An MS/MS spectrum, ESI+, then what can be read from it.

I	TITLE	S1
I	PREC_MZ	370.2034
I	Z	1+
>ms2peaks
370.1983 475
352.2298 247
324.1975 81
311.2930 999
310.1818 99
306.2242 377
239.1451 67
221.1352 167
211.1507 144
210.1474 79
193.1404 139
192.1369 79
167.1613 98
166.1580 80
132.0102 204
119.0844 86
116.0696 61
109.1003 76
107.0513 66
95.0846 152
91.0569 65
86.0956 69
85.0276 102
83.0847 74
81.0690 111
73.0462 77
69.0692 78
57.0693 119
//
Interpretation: Small ions: 166.1580 C11H20N+, 119.0844 C9H11+, 116.0696 C5H10NO2+, 109.1003 C8H13+, 95.0846 C7H11+, 86.0956 C5H12N+, 85.0276 C4H5O2+, 83.0847 C6H11+, 81.0690 C6H9+, 69.0692 C5H9+, 57.0693 C4H9+. Formula: undetermined. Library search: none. Eluted at 12.6 min.

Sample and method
Organism: Homo sapiens
MS platform: Orbitrap Fusion Lumos
Study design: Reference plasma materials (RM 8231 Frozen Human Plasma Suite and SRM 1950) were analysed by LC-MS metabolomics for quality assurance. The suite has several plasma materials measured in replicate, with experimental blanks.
Sample: material: plasma (NIST RM 8231 suite); extract: cold ethanol protein precipitation; group: suite 1 material B; method: C18 HSS T3, positive mode
Title: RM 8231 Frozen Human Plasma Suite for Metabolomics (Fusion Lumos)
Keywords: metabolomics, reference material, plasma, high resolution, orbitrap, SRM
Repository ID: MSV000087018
